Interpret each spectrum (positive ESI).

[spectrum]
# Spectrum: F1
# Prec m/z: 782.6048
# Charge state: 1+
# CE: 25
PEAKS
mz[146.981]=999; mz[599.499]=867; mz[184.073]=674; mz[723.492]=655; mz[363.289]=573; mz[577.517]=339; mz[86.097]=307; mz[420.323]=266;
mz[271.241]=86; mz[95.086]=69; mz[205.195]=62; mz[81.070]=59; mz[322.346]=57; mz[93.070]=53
Tentative composition C45H85NO7P+. The spectrum may be mixed. tR 806 s.

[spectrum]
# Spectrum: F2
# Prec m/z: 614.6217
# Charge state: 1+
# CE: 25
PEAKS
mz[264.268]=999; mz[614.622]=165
Probably Cer 42:1;O2, C42H83NO3, as [M+H-2H2O]+. tR 805 s.
Fragment ions: 614.622 = C42H80NO+ (precursor) | 264.268 = C18H34N+

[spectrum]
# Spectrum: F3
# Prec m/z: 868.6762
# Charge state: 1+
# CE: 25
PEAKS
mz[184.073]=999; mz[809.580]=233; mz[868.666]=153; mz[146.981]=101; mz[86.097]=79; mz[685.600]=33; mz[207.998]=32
Ion C50H95NO8P+, likely [M+H]+ of C50H94NO8P; structure open. Class: Glycerophospholipids. tR 804 s.
Fragment ions: 184.073 = C5H15NO4P+ | 86.097 = C5H12N+

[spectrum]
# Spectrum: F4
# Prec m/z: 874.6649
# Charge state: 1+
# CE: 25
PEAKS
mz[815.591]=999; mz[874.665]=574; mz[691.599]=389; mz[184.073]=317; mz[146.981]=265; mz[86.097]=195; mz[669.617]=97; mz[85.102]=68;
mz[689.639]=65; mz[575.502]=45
Probably PC O-42:4, C50H94NO7P, as [M+Na]+. Another ion of the same compound would help confirm this. tR 819 s.
Fragment ions: 874.665 = C50H94NNaO7P+ (precursor) | 815.591 = C47H85NaO7P+ (C3H9N lost) | 575.502 = C35H68NaO4+ | 146.981 = C2H5NaO4P+ | 86.097 = C5H12N+ | 85.102 = C6H13+

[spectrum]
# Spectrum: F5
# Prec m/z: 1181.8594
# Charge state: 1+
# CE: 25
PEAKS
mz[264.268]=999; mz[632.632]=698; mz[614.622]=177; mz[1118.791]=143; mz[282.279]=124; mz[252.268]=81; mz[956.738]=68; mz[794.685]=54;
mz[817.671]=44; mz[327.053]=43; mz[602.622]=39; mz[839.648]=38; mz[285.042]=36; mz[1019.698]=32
Tentatively iGb3Cer d18:1/26:0, CCCCCCCCCCCCCC=CC(O)C(COC1OC(CO)C(OC2OC(CO)C(O)C(OC3OC(CO)C(O)C(O)C3O)C2O)C(O)C1O)NC(=O)CCCCCCCCCCCCCCCCCCCCCCCCC or a related isomer (C62H117NO18, [M+NH4]+). Class: Sphingolipids. tR 813 s.
Fragment ions: 1118.791 = C60H112NO17+ (C2H9NO lost) | 794.685 = C48H92NO7+ | 282.279 = C18H36NO+ | 264.268 = C18H34N+ | 252.268 = C17H34N+

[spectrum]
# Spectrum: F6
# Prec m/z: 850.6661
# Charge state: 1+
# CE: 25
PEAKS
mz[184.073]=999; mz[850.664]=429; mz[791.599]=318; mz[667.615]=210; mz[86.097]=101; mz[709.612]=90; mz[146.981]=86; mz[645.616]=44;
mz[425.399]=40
Tentatively the lipid PC 42:3 (C50H94NO8P, [M+H-H2O]+). Another ion of the same compound would help confirm this. tR 808 s.
Fragment ions: 850.664 = C50H93NO7P+ (precursor) | 667.615 = C42H84O3P+ | 645.616 = C43H81O3+ | 184.073 = C5H15NO4P+ | 86.097 = C5H12N+

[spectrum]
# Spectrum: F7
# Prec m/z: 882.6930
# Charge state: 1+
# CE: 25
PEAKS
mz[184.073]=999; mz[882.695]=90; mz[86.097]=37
Tentative composition C51H97NO8P+. tR 807 s.
Fragment ions: 882.695 = C51H97NO8P+ (precursor) | 184.073 = C5H15NO4P+

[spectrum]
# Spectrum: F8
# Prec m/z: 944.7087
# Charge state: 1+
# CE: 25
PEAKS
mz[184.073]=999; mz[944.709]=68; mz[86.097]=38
Ion C56H99NO8P+, likely [M+H]+ of C56H98NO8P; structure open. Class: Glycerophospholipids. tR 806 s.
Fragment ions: 944.709 = C56H99NO8P+ (precursor) | 184.073 = C5H15NO4P+

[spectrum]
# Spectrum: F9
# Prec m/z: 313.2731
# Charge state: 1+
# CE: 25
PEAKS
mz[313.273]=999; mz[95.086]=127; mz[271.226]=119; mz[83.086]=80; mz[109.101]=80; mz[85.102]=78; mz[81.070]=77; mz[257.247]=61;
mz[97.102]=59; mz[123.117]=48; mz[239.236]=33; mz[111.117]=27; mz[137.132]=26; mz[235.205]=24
Probably MG 16:0, C19H38O4, as [M+H-H2O]+. tR 806 s.
Fragment ions: 313.273 = C19H37O3+ (precursor) | 257.247 = C16H33O2+ (C3H4O lost) | 239.236 = C16H31O+ (C3H6O2 lost) | 235.205 = C16H27O+ (C3H10O2 lost) | 137.132 = C10H17+ | 123.117 = C9H15+ | 111.117 = C8H15+ | 109.101 = C8H13+ | 97.102 = C7H13+ | 95.086 = C7H11+ | 85.102 = C6H13+ | 83.086 = C6H11+ | 81.070 = C6H9+

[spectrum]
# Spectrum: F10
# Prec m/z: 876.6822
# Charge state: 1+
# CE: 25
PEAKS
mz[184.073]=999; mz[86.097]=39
Probably PC O-44:6, C52H94NO7P, as [M+H]+. tR 804 s.
Fragment ions: 184.073 = C5H15NO4P+

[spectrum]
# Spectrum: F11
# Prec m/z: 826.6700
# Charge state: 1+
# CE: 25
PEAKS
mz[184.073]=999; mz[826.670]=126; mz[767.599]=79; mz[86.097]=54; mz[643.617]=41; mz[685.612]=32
Tentative composition C48H93NO7P+. This scan alone may not settle the call. tR 820 s.
Fragment ions: 826.670 = C48H93NO7P+ (precursor) | 184.073 = C5H15NO4P+ | 86.097 = C5H12N+

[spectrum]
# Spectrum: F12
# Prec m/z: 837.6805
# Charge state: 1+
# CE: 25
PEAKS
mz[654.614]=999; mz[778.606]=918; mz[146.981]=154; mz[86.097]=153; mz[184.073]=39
Composition C47H95N2NaO6P+; not identified further. tR 818 s.

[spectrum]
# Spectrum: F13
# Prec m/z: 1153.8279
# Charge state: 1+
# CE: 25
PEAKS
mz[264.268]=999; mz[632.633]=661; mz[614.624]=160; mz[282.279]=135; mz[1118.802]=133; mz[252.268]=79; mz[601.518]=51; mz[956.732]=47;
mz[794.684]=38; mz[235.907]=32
Ion C60H117N2O18+, likely [M+NH4]+ of C60H113NO18; structure open. Class: Sphingolipids. tR 814 s.
Structure candidates for C60H113NO18 [M+NH4]+, most likely first: CCCCCCCCCCCCCC=CC(O)C(COC1OC(CO)C(O)C(OC2OC(CO)C(O)C(O)C2O)C1OC1OC(CO)C(O)C(O)C1O)NC(=O)CCCCCCCCCCCCCCCCCCCCCCC 0.30 | CCCCCCCCCCCCCC=CC(O)C(COC1OC(CO)C(OC2OC(CO)C(OC3OC(CO)C(O)C(O)C3O)C(O)C2O)C(O)C1O)NC(=O)CCCCCCCCCCCCCCCCCCCCCCC 0.15 | iGb3Cer d18:1/24:0, CCCCCCCCCCCCCC=CC(O)C(COC1OC(CO)C(OC2OC(CO)C(O)C(OC3OC(CO)C(O)C(O)C3O)C2O)C(O)C1O)NC(=O)CCCCCCCCCCCCCCCCCCCCCCC 0.12 | CCCCCCCCCCCCCC=CC(O)C(COC1OC(COC2OC(CO)C(OC3OC(CO)C(O)C(O)C3O)C(O)C2O)C(O)C(O)C1O)NC(=O)CCCCCCCCCCCCCCCCCCCCCCC 0.07 | something else 0.36
Fragment ions: 282.279 = C18H36NO+ | 264.268 = C18H34N+ | 252.268 = C17H34N+

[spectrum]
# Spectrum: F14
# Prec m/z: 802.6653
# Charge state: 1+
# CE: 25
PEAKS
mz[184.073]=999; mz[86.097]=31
Probably PC O-38:1, C46H92NO7P, as [M+H]+. tR 816 s.
Fragment ions: 184.073 = C5H15NO4P+

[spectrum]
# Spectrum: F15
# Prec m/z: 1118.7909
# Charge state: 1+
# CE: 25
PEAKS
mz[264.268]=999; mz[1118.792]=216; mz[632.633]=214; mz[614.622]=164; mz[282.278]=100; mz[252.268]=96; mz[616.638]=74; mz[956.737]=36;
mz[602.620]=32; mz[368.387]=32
Tentatively CCCCCCCCCCCCCC=CC(O)C(COC1OC(CO)C(OC2OC(CO)C(OC3OC(CO)C(O)C(O)C3O)C(O)C2O)C(O)C1O)NC(=O)CCCCCCCCCCCCCCCCCCCCCCC or a related isomer (C60H113NO18, [M+H-H2O]+). Class: Sphingolipids. tR 818 s.
Structure candidates for C60H113NO18 [M+H-H2O]+, most likely first: CCCCCCCCCCCCCC=CC(O)C(COC1OC(CO)C(OC2OC(CO)C(OC3OC(CO)C(O)C(O)C3O)C(O)C2O)C(O)C1O)NC(=O)CCCCCCCCCCCCCCCCCCCCCCC 0.25 | CCCCCCCCCCCCCC=CC(O)C(COC1OC(CO)C(O)C(OC2OC(CO)C(O)C(O)C2O)C1OC1OC(CO)C(O)C(O)C1O)NC(=O)CCCCCCCCCCCCCCCCCCCCCCC 0.07 | CCCCCCCCCCCCCC=CC(O)C(COC1OC(COC2OC(CO)C(OC3OC(CO)C(O)C(O)C3O)C(O)C2O)C(O)C(O)C1O)NC(=O)CCCCCCCCCCCCCCCCCCCCCCC 0.06 | iGb3Cer d18:1/24:0, CCCCCCCCCCCCCC=CC(O)C(COC1OC(CO)C(OC2OC(CO)C(O)C(OC3OC(CO)C(O)C(O)C3O)C2O)C(O)C1O)NC(=O)CCCCCCCCCCCCCCCCCCCCCCC 0.06 | something else 0.56
Fragment ions: 1118.792 = C60H112NO17+ (precursor) | 632.633 = C42H82NO2+ | 616.638 = C42H82NO+ | 282.278 = C18H36NO+ | 264.268 = C18H34N+ | 252.268 = C17H34N+

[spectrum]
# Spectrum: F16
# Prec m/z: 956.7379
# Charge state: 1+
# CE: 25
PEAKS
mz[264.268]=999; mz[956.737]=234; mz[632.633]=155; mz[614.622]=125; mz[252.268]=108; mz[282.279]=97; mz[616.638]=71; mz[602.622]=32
Tentatively the lipid Hex2Cer 42:1;O2 (C54H103NO13, [M+H-H2O]+). tR 809 s.
Fragment ions: 956.737 = C54H102NO12+ (precursor) | 632.633 = C42H82NO2+ | 616.638 = C42H82NO+ | 614.622 = C42H80NO+ | 282.279 = C18H36NO+ | 264.268 = C18H34N+ | 252.268 = C17H34N+

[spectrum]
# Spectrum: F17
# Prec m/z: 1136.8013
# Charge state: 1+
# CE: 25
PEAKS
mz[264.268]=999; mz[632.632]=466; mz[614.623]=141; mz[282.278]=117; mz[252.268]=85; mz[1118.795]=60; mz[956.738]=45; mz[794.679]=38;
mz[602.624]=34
Ion C60H114NO18+, likely [M+H]+ of C60H113NO18; structure open. Class: Sphingolipids. tR 819 s.
Structure candidates for C60H113NO18 [M+H]+, most likely first: CCCCCCCCCCCCCC=CC(O)C(COC1OC(CO)C(OC2OC(CO)C(OC3OC(CO)C(O)C(O)C3O)C(O)C2O)C(O)C1O)NC(=O)CCCCCCCCCCCCCCCCCCCCCCC 0.22 | CCCCCCCCCCCCCC=CC(O)C(COC1OC(CO)C(O)C(OC2OC(CO)C(O)C(O)C2O)C1OC1OC(CO)C(O)C(O)C1O)NC(=O)CCCCCCCCCCCCCCCCCCCCCCC 0.11 | CCCCCCCCCCCCCC=CC(O)C(COC1OC(COC2OC(CO)C(OC3OC(CO)C(O)C(O)C3O)C(O)C2O)C(O)C(O)C1O)NC(=O)CCCCCCCCCCCCCCCCCCCCCCC 0.09 | iGb3Cer d18:1/24:0, CCCCCCCCCCCCCC=CC(O)C(COC1OC(CO)C(OC2OC(CO)C(O)C(OC3OC(CO)C(O)C(O)C3O)C2O)C(O)C1O)NC(=O)CCCCCCCCCCCCCCCCCCCCCCC 0.08 | something else 0.50
Fragment ions: 1118.795 = C60H112NO17+ (H2O lost) | 264.268 = C18H34N+ | 252.268 = C17H34N+

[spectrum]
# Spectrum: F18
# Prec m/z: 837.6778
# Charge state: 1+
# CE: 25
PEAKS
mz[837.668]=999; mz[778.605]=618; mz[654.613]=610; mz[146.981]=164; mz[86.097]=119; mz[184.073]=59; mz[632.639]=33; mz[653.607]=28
Composition C47H95N2NaO6P+; not identified further. tR 805 s.

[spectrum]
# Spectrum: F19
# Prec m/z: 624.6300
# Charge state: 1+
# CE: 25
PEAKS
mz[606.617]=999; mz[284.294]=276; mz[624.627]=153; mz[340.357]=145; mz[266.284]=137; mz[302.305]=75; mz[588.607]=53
Composition C40H82NO3+; not identified further. tR 811 s.

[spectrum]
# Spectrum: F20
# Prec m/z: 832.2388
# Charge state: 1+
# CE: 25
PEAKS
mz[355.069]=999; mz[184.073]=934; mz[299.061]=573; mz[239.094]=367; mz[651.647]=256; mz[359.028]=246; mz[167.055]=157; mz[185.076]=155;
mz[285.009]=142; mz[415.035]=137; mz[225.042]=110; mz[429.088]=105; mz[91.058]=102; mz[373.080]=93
Likely siloxane background ion. tR 818 s.

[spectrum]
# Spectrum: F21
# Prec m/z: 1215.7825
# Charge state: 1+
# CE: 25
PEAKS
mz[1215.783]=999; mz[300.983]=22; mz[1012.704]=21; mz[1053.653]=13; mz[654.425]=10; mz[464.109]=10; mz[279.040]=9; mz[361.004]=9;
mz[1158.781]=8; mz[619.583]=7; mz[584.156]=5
Tentatively CCCCCCCCCCCCCC=CC(O)C(COC1OC(CO)C(OC2OC(CO)C(O)C(OC3OC(CO)C(O)C(O)C3NC(C)=O)C2O)C(O)C1O)NC(=O)CCCCCCCCCCCCCCCCCCCCCCC or a related isomer (C62H116N2O18, [M+K]+). Class: Sphingolipids. Another ion of the same compound would help confirm this. tR 807 s.
Fragment ions: 1215.783 = C62H116KN2O18+ (precursor) | 1158.781 = C61H115KO17+• | 464.109 = C20H25KO10+•

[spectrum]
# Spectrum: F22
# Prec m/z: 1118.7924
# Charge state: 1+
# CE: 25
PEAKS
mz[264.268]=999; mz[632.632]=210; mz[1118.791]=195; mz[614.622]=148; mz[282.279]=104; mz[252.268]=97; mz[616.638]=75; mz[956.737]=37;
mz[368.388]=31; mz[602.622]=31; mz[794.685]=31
Tentatively CCCCCCCCCCCCCC=CC(O)C(COC1OC(CO)C(OC2OC(CO)C(OC3OC(CO)C(O)C(O)C3O)C(O)C2O)C(O)C1O)NC(=O)CCCCCCCCCCCCCCCCCCCCCCC or a related isomer (C60H113NO18, [M+H-H2O]+). Class: Sphingolipids. tR 804 s.
Structure candidates for C60H113NO18 [M+H-H2O]+, most likely first: CCCCCCCCCCCCCC=CC(O)C(COC1OC(CO)C(OC2OC(CO)C(OC3OC(CO)C(O)C(O)C3O)C(O)C2O)C(O)C1O)NC(=O)CCCCCCCCCCCCCCCCCCCCCCC 0.25 | CCCCCCCCCCCCCC=CC(O)C(COC1OC(CO)C(O)C(OC2OC(CO)C(O)C(O)C2O)C1OC1OC(CO)C(O)C(O)C1O)NC(=O)CCCCCCCCCCCCCCCCCCCCCCC 0.07 | CCCCCCCCCCCCCC=CC(O)C(COC1OC(COC2OC(CO)C(OC3OC(CO)C(O)C(O)C3O)C(O)C2O)C(O)C(O)C1O)NC(=O)CCCCCCCCCCCCCCCCCCCCCCC 0.06 | iGb3Cer d18:1/24:0, CCCCCCCCCCCCCC=CC(O)C(COC1OC(CO)C(OC2OC(CO)C(O)C(OC3OC(CO)C(O)C(O)C3O)C2O)C(O)C1O)NC(=O)CCCCCCCCCCCCCCCCCCCCCCC 0.06 | something else 0.56
Fragment ions: 1118.791 = C60H112NO17+ (precursor) | 632.632 = C42H82NO2+ | 616.638 = C42H82NO+ | 282.279 = C18H36NO+ | 264.268 = C18H34N+ | 252.268 = C17H34N+

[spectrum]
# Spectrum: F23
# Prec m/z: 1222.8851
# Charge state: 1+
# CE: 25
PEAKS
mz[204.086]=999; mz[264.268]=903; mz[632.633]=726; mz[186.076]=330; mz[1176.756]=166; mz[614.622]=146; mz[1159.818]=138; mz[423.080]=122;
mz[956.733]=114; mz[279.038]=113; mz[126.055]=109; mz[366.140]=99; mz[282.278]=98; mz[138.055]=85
Tentatively CCCCCCCCCCCCCC=CC(O)C(COC1OC(CO)C(OC2OC(CO)C(O)C(OC3OC(CO)C(O)C(O)C3NC(C)=O)C2O)C(O)C1O)NC(=O)CCCCCCCCCCCCCCCCCCCCCCCCC or a related isomer (C64H120N2O18, [M+NH4]+). tR 807 s.
Fragment ions: 1159.818 = C62H115N2O17+ (C2H9NO lost) | 366.140 = C14H24NO10+ | 279.038 = C12H9NO7+• | 264.268 = C18H34N+ | 204.086 = C8H14NO5+ | 186.076 = C8H12NO4+ | 138.055 = C7H8NO2+ | 126.055 = C6H8NO2+

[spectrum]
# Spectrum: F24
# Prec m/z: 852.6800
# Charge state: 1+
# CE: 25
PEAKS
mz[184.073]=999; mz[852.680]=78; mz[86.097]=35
Ion C50H95NO7P+, likely [M+H]+ of C50H94NO7P; structure open. Class: Glycerophospholipids. tR 809 s.
Fragment ions: 852.680 = C50H95NO7P+ (precursor) | 184.073 = C5H15NO4P+

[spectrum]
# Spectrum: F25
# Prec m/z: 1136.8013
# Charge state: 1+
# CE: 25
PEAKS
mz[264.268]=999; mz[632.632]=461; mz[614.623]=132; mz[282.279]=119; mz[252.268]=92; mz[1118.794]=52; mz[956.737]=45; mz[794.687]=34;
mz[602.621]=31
Ion C60H114NO18+, likely [M+H]+ of C60H113NO18; structure open. Class: Sphingolipids. tR 805 s.
Structure candidates for C60H113NO18 [M+H]+, most likely first: CCCCCCCCCCCCCC=CC(O)C(COC1OC(CO)C(OC2OC(CO)C(OC3OC(CO)C(O)C(O)C3O)C(O)C2O)C(O)C1O)NC(=O)CCCCCCCCCCCCCCCCCCCCCCC 0.22 | CCCCCCCCCCCCCC=CC(O)C(COC1OC(CO)C(O)C(OC2OC(CO)C(O)C(O)C2O)C1OC1OC(CO)C(O)C(O)C1O)NC(=O)CCCCCCCCCCCCCCCCCCCCCCC 0.11 | CCCCCCCCCCCCCC=CC(O)C(COC1OC(COC2OC(CO)C(OC3OC(CO)C(O)C(O)C3O)C(O)C2O)C(O)C(O)C1O)NC(=O)CCCCCCCCCCCCCCCCCCCCCCC 0.09 | iGb3Cer d18:1/24:0, CCCCCCCCCCCCCC=CC(O)C(COC1OC(CO)C(OC2OC(CO)C(O)C(OC3OC(CO)C(O)C(O)C3O)C2O)C(O)C1O)NC(=O)CCCCCCCCCCCCCCCCCCCCCCC 0.08 | something else 0.50
Fragment ions: 1118.794 = C60H112NO17+ (H2O lost) | 282.279 = C18H36NO+ | 264.268 = C18H34N+ | 252.268 = C17H34N+

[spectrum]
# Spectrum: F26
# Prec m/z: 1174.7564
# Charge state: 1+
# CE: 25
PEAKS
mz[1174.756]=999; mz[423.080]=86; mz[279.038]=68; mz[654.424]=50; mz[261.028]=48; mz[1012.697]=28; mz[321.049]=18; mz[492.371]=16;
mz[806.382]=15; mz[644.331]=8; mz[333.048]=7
Composition C60H113KNO18+; not identified further. Another ion of the same compound would help confirm this. tR 814 s.

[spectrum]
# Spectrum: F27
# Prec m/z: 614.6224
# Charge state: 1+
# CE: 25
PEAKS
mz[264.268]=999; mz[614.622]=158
Probably Cer 42:1;O2, C42H83NO3, as [M+H-2H2O]+. tR 812 s.
Fragment ions: 614.622 = C42H80NO+ (precursor) | 264.268 = C18H34N+

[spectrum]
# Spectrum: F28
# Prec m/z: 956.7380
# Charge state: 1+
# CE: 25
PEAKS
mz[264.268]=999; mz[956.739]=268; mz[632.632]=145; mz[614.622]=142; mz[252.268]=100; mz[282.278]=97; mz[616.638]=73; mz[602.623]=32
Tentatively the lipid Hex2Cer 42:1;O2 (C54H103NO13, [M+H-H2O]+). tR 816 s.
Fragment ions: 956.739 = C54H102NO12+ (precursor) | 632.632 = C42H82NO2+ | 616.638 = C42H82NO+ | 614.622 = C42H80NO+ | 282.278 = C18H36NO+ | 264.268 = C18H34N+ | 252.268 = C17H34N+

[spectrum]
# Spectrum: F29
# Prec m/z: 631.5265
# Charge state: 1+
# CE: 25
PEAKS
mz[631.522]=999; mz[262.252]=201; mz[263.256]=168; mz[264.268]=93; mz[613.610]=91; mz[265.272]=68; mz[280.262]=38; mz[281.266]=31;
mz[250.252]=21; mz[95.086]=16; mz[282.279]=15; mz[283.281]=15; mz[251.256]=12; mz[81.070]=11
Low-mass fragments fit 95.086 C7H11+, 81.070 C6H9+. tR 805 s.

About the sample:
Organism: Homo sapiens
Instrument: ABI Sciex 6600 TripleTOF
Material: Cultured cells
Strain: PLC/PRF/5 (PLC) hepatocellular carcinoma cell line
Genotype: wild type
This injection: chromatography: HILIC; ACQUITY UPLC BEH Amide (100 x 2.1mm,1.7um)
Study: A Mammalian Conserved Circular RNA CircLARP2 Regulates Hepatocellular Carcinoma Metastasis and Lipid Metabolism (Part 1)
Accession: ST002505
